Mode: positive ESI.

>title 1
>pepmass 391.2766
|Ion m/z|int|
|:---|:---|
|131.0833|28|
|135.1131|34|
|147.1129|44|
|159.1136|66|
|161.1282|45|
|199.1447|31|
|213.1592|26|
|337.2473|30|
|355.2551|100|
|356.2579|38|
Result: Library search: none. No confident formula. Neutral losses: 2 H2O to 355.2551. Small ions: 161.1282 C7H17N2O2+. Retention 288 s.

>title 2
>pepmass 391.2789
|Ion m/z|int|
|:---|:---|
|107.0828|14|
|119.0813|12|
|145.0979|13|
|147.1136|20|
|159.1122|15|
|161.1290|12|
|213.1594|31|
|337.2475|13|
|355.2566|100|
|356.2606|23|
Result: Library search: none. No confident formula. Neutral losses: 2 H2O to 355.2566, 3 H2O to 337.2475. Small ions: 159.1122 C7H15N2O2+, 119.0813 C4H11N2O2+. Retention 312 s.

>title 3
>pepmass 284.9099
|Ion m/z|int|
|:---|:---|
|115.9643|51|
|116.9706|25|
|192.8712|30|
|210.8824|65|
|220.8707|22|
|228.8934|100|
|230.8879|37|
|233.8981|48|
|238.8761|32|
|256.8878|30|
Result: Reads as inorganic or metal-containing ion. Confidence 0.80. Retention 622 s.

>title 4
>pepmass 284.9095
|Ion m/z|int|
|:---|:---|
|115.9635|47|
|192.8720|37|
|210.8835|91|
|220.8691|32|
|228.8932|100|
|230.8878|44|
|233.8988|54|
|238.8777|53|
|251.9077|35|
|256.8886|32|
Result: Reads as inorganic or metal-containing ion. Confidence 0.80. Retention 651 s.

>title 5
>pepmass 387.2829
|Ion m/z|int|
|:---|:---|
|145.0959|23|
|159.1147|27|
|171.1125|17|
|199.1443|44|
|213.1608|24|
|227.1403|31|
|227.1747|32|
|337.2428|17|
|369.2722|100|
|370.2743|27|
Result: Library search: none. No confident formula. Neutral losses: H2O to 369.2722. Small ions: 171.1125 C8H15N2O2+. Retention 357 s.

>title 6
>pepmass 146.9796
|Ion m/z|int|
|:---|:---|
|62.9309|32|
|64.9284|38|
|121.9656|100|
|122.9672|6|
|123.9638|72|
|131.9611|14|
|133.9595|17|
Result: Reads as inorganic or metal-containing ion. Confidence 0.80. Retention 727 s.

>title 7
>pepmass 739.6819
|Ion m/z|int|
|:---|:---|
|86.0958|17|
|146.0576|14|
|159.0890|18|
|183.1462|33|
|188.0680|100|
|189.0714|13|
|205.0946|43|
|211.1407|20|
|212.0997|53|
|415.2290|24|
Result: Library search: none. No confident formula. Small ions: 86.0958 C5H12N+. Possible markers: 86.0958 (leucine or isoleucine immonium). Retention 237 s.

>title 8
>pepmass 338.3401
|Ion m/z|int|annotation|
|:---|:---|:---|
|83.0856|73|C6H11+|
|95.0849|45|C7H11+|
|97.0649|45|C6H9O+|
|97.1008|79|C7H13+|
|114.0907|61|C6H12NO+|
|121.0998|66|C9H13+|
|135.1160|86|C10H15+|
|149.1317|60|C11H17+|
|321.3150|48|C22H41O+ (loss of NH3)|
|338.3398|100|precursor|
Result: Ion C22H44NO+, likely [M+H]+ of C22H43NO; structure open. Confidence 0.96. Retention 553 s.

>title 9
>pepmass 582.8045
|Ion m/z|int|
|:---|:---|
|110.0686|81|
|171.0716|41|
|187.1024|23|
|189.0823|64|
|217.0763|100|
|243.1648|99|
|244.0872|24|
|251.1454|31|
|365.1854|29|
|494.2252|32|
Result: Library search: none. No confident formula. Retention 245 s.

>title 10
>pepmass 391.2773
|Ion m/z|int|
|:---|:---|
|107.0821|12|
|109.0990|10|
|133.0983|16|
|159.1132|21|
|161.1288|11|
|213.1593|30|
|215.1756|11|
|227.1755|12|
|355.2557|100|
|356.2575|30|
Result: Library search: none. No confident formula. Neutral losses: 2 H2O to 355.2557. Retention 314 s.

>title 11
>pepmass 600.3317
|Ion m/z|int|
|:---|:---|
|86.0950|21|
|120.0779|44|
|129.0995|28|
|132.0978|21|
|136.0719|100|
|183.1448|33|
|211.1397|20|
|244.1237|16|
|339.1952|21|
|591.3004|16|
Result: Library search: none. No confident formula. Retention 253 s.

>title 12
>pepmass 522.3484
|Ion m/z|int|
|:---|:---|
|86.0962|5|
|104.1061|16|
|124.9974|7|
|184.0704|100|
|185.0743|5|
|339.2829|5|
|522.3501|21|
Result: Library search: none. No confident formula. Small ions: 104.1061 C5H14NO+, 86.0962 C5H12N+. Possible markers: 104.1061 (choline). Retention 401 s.

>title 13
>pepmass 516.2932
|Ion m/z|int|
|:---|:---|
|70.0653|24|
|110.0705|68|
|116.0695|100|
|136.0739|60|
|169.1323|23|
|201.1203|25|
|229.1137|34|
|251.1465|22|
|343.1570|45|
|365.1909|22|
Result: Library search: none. No confident formula. Small ions: 110.0705 C5H8N3+, 70.0653 C4H8N+. Possible markers: 110.0705 (histidine immonium), 70.0653 (proline immonium). Retention 230 s.

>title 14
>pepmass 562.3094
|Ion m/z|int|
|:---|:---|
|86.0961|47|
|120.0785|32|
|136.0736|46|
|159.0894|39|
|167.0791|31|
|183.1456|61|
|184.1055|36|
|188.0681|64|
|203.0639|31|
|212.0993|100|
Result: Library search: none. No confident formula. Small ions: 86.0961 C5H12N+. Possible markers: 86.0961 (leucine or isoleucine immonium). Retention 236 s.

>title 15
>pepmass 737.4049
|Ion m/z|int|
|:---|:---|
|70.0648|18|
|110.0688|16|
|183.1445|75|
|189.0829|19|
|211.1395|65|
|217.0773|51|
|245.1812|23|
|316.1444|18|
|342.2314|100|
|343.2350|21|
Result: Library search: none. No confident formula. Small ions: 70.0648 C4H8N+. Possible markers: 70.0648 (proline immonium). Retention 271 s.

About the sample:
Species: Mus musculus
Mass spectrometer: impact
Sample metadata: method: C18 RP-UHPLC, Bruker Maxis Impact, positive mode LC-MS/MS
Accession: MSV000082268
